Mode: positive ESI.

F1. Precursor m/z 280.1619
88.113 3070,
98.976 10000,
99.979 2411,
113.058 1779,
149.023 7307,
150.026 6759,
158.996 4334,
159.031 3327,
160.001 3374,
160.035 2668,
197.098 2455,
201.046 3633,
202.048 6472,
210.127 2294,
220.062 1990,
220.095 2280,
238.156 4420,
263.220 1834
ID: Low-mass fragments fit 88.113 C5H14N+. tR 8 s.

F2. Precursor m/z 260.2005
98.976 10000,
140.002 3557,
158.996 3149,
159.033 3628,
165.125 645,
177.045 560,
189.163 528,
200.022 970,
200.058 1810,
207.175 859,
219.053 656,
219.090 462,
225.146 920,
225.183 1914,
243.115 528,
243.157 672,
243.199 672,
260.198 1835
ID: Ion formula probably C17H26NO+. This ion alone may not settle the call. Much of the strong signal is not assigned to this ion. tR 32 s.

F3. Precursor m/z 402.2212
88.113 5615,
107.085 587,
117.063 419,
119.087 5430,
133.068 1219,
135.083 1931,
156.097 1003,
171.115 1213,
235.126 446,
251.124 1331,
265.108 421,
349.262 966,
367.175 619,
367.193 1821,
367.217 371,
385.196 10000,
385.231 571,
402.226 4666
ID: Precursor loses NH3 to 385.196. Low-mass fragments fit 107.085 C8H11+, 88.113 C5H14N+. Candidate ion formulas, none certain: C16H34F2N3O4S+ (72% of fragment height). tR 40 s.

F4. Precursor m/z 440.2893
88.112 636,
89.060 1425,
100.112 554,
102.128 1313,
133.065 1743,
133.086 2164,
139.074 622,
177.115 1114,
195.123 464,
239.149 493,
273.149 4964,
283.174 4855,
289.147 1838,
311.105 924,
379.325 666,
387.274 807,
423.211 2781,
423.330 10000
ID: Low-mass fragments fit 133.086 C6H13O3+, 102.128 C6H16N+, 100.112 C6H14N+, 89.060 C4H9O2+, 88.112 C5H14N+. Possible markers: 133.086 (polyethylene glycol unit). tR 67 s.

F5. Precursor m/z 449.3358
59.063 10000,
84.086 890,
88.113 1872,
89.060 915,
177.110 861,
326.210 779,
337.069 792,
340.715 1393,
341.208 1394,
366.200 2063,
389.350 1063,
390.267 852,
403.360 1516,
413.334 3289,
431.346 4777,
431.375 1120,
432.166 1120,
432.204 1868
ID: Low-mass fragments fit 89.060 C4H9O2+, 88.113 C5H14N+. tR 104 s.

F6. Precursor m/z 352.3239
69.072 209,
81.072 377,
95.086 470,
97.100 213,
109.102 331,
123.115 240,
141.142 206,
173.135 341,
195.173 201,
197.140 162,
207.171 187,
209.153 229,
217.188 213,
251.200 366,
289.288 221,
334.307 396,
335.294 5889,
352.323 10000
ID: Low-mass fragments fit 109.102 C8H13+, 95.086 C7H11+. tR 124 s.

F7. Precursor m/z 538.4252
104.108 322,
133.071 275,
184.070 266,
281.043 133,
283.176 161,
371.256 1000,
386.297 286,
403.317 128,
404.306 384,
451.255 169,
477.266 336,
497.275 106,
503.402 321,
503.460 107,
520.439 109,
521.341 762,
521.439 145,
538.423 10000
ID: Ion formula probably C28H61NO6P+. A better scan would help confirm this. tR 223 s.

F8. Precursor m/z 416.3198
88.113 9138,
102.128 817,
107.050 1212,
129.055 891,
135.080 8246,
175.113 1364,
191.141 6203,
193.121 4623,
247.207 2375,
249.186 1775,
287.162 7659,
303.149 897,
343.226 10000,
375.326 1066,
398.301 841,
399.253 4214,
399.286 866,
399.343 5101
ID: Low-mass fragments fit 129.055 C6H9O3+, 107.050 C7H7O+, 102.128 C6H16N+, 88.113 C5H14N+. tR 259 s.

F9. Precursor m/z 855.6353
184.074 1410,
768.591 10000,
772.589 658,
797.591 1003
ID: Ion formula probably C49H89N2NaO6P+. This ion alone may not settle the call. tR 390 s.

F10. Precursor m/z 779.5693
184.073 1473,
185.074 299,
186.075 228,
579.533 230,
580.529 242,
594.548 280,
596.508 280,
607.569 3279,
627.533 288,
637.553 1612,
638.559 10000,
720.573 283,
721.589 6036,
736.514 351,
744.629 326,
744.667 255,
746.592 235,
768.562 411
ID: Composition C44H80N2O7P+; not identified further. This ion alone may not settle the call. tR 415 s.

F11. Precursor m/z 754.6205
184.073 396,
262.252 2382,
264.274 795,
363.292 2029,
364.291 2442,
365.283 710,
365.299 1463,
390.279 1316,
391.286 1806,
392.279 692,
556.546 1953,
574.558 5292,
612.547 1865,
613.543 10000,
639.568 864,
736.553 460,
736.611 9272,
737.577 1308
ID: Precursor loses H2O to 736.611, C6H12O6 to 574.558. tR 416 s.

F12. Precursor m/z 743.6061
184.076 320,
262.254 584 (C18H32N+),
469.348 261,
470.352 439,
552.505 270,
580.550 211,
584.578 2949 (C40H74NO+),
602.583 10000,
682.544 343,
690.515 201,
708.520 262,
725.578 246,
725.611 640,
743.605 9243 (precursor)
ID: A weak lead: PE-Cer 40:2;O2, C42H83N2O6P, [M+H]+. tR 440 s.

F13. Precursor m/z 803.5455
184.073 2463 (C9H12O4+•),
185.076 647,
186.078 267,
413.265 10000 (C24H38NaO4+),
640.582 216,
641.638 335,
662.559 364,
760.536 1876,
793.657 264,
797.657 289
ID: Composition C48H76NaO8+; not identified further. A better scan would help confirm this. tR 453 s.

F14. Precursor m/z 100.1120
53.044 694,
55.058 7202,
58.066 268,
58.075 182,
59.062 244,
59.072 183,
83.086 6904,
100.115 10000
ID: Precursor loses NH3 to 83.086. Low-mass fragments fit 83.086 C6H11+. tR 520 s.

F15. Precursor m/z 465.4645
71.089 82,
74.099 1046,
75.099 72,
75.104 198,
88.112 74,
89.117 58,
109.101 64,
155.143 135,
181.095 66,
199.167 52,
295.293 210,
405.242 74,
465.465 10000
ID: Low-mass fragments fit 109.101 C8H13+, 88.112 C5H14N+. tR 538 s.

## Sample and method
Source: Homo sapiens
Material: plasma
Treatment: peak exercise
Clinical group: healthy control
Method: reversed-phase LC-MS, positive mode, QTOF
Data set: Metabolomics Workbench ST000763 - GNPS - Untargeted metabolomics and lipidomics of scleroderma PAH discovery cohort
